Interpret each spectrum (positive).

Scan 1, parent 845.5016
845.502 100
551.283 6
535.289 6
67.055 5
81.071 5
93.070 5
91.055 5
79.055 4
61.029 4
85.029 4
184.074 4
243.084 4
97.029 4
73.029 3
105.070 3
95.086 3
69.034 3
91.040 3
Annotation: Low-mass fragments fit 97.029 C5H5O2+, 93.070 C7H9+, 91.055 C7H7+, 85.029 C4H5O2+, 81.071 C6H9+. Formula: undetermined. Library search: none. Energy setting: 27.5.

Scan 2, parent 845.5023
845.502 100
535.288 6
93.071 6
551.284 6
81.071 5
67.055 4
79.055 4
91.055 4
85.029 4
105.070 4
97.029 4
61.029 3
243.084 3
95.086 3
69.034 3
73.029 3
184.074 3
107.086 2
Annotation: Low-mass fragments fit 105.070 C8H9+, 93.071 C7H9+, 91.055 C7H7+, 85.029 C4H5O2+, 81.071 C6H9+. Formula: undetermined. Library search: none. Energy setting: 27.5.

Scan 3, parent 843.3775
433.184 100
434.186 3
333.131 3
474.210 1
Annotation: Ion formula probably C42H60NaO16+. Energy setting: 27.5.

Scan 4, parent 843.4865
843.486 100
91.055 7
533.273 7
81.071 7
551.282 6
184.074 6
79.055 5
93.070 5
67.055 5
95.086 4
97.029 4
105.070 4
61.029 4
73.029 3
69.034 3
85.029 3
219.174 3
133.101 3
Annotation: Low-mass fragments fit 97.029 C5H5O2+, 95.086 C7H11+, 93.070 C7H9+, 91.055 C7H7+, 81.071 C6H9+. Formula: undetermined. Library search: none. Energy setting: 27.5.

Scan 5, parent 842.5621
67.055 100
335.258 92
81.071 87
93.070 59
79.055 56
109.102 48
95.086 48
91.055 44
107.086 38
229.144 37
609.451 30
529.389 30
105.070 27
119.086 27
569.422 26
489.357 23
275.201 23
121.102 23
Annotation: Low-mass fragments fit 109.102 C8H13+, 95.086 C7H11+, 93.070 C7H9+, 91.055 C7H7+, 81.071 C6H9+. Formula: undetermined. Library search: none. Energy setting: 27.5.

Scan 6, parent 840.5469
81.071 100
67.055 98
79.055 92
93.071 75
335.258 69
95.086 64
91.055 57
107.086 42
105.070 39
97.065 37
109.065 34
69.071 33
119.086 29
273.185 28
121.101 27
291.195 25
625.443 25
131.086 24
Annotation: Low-mass fragments fit 95.086 C7H11+, 93.071 C7H9+, 91.055 C7H7+, 81.071 C6H9+, 79.055 C6H7+. Formula: undetermined. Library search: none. Energy setting: 27.5.

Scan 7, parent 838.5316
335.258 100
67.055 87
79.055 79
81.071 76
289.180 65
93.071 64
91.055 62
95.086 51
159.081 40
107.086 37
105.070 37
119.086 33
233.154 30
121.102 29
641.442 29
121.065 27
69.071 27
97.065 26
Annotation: Low-mass fragments fit 107.086 C8H11+, 105.070 C8H9+, 95.086 C7H11+, 93.071 C7H9+, 91.055 C7H7+. Formula: undetermined. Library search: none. Energy setting: 27.5.

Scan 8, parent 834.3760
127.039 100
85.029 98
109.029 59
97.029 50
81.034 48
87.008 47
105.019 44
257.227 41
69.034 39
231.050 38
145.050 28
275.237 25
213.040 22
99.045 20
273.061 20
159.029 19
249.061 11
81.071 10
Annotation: Main product ions: 127.039 C6H7O3+, 85.029 C4H5O2+. Likely formula C38H56O19 ([M+NH4]+, ion C38H60NO19+). Likely class: Prenol lipids. Energy setting: 27.5.

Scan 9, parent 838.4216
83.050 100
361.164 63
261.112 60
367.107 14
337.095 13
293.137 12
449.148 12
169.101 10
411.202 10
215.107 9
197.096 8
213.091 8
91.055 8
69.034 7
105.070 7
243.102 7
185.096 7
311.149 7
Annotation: Ion formula probably C42H64NO16+. Energy setting: 27.5.

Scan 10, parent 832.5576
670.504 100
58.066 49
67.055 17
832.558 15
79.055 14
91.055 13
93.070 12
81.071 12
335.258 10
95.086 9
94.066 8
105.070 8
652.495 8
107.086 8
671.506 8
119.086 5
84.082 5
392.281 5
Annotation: Low-mass fragments fit 95.086 C7H11+, 93.070 C7H9+, 91.055 C7H7+, 81.071 C6H9+, 79.055 C6H7+. Formula: undetermined. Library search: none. Energy setting: 27.5.

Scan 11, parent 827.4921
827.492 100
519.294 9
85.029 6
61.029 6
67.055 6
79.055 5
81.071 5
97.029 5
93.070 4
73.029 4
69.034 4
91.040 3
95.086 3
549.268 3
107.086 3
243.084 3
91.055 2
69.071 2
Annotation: Likely formula C45H72O12 ([M+Na]+, ion C45H72NaO12+). Energy setting: 27.5.

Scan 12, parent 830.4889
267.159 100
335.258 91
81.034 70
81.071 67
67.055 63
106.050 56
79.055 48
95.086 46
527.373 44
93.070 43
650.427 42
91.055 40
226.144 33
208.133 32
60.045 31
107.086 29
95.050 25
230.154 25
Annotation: Mass differences fit C6H12O6 to 650.427. Low-mass fragments fit 106.050 C3H8NO3+, 95.086 C7H11+, 81.071 C6H9+, 81.034 C5H5O+, 79.055 C6H7+. Formula: undetermined. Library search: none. Energy setting: 27.5.

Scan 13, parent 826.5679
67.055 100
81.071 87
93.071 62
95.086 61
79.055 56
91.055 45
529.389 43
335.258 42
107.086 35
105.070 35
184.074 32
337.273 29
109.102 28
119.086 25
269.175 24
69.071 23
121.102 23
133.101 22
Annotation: Low-mass fragments fit 95.086 C7H11+, 93.071 C7H9+, 91.055 C7H7+, 81.071 C6H9+, 79.055 C6H7+. Formula: undetermined. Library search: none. Energy setting: 27.5.

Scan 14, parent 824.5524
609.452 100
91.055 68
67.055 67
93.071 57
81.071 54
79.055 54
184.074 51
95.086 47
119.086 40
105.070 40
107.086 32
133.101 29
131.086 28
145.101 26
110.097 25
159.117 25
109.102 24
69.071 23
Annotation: Low-mass fragments fit 119.086 C9H11+, 95.086 C7H11+, 93.071 C7H9+, 91.055 C7H7+, 79.055 C6H7+. Formula: undetermined. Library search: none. Energy setting: 27.5.

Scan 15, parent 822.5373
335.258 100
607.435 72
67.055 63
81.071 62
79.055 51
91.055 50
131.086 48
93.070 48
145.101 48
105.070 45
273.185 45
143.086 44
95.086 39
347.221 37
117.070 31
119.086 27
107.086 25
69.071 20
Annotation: Low-mass fragments fit 145.101 C11H13+, 131.086 C10H11+, 93.070 C7H9+, 91.055 C7H7+, 81.071 C6H9+. Formula: undetermined. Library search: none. Energy setting: 27.5.

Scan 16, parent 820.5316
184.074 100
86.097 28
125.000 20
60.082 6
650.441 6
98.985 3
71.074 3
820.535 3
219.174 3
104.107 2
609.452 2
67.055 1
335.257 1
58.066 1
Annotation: Fragment formulas: 650.441 C33H65NO9P+, 184.074 C5H15NO4P+, 125.000 C2H6O4P+, 86.097 C5H12N+, 60.082 C3H10N+. Ion formula probably C42H79NO12P+. Energy setting: 27.5.

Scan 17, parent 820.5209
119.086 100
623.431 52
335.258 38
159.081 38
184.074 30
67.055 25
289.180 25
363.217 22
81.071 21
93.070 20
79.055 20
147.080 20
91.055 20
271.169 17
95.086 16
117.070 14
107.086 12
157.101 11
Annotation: Low-mass fragments fit 159.081 C11H11O+, 119.086 C9H11+, 93.070 C7H9+, 81.071 C6H9+, 79.055 C6H7+. Formula: undetermined. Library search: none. Energy setting: 27.5.

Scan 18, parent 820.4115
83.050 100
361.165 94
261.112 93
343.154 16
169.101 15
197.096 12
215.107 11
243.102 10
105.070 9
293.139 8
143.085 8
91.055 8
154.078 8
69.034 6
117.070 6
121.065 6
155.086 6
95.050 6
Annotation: Low-mass fragments fit 169.101 C13H13+, 143.085 C11H11+, 105.070 C8H9+, 91.055 C7H7+, 83.050 C5H7O+. Formula: undetermined. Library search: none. Energy setting: 27.5.

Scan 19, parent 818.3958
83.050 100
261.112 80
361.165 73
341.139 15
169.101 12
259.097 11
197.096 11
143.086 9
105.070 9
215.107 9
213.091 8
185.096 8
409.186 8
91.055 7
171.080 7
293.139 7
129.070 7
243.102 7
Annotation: Low-mass fragments fit 169.101 C13H13+, 143.086 C11H11+, 105.070 C8H9+, 91.055 C7H7+, 83.050 C5H7O+. Formula: undetermined. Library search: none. Energy setting: 27.5.

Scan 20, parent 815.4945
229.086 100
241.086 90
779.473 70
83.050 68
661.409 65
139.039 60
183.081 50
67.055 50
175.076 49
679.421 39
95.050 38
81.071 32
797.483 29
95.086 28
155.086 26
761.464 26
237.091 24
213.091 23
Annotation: Mass differences fit 3 H2O to 761.464. Low-mass fragments fit 139.039 C7H7O3+, 95.086 C7H11+, 95.050 C6H7O+, 83.050 C5H7O+, 81.071 C6H9+. Formula: undetermined. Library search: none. Energy setting: 27.5.

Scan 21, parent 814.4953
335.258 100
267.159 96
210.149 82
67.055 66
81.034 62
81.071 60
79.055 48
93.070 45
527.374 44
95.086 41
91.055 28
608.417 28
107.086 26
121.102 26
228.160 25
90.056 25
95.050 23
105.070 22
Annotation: Low-mass fragments fit 95.086 C7H11+, 93.070 C7H9+, 81.071 C6H9+, 81.034 C5H5O+, 79.055 C6H7+. Formula: undetermined. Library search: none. Energy setting: 27.5.

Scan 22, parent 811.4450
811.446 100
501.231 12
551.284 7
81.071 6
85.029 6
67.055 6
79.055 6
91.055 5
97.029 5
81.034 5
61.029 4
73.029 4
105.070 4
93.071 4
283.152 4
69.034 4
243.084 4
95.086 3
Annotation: Fragments: 551.284 C27H44NaO10+, 501.231 C22H38NaO11+. Ion formula probably C40H68NaO15+. Energy setting: 27.5.

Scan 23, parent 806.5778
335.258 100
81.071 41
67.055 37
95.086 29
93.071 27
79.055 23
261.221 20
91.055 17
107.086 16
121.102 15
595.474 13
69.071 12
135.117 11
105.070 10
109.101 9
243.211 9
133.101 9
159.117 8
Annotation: Low-mass fragments fit 95.086 C7H11+, 93.071 C7H9+, 91.055 C7H7+, 81.071 C6H9+, 79.055 C6H7+. Formula: undetermined. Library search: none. Energy setting: 27.5.

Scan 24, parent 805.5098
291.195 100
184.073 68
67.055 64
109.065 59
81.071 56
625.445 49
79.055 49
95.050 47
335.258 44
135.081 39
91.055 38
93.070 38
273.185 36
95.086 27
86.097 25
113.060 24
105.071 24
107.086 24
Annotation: Low-mass fragments fit 135.081 C9H11O+, 109.065 C7H9O+, 95.050 C6H7O+, 91.055 C7H7+, 81.071 C6H9+. Formula: undetermined. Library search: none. Energy setting: 27.5.

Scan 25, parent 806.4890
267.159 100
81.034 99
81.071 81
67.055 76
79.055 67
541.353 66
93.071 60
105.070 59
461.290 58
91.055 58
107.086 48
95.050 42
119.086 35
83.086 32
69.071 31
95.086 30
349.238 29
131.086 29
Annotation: Low-mass fragments fit 107.086 C8H11+, 105.070 C8H9+, 93.071 C7H9+, 91.055 C7H7+, 81.071 C6H9+. Formula: undetermined. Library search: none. Energy setting: 27.5.

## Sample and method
Species named by the depositors: Helianthus annuus
Instrument: Q Exactive
Study: Reference metabolome of Helianthus annuus, several tissues, redundant spectra removed
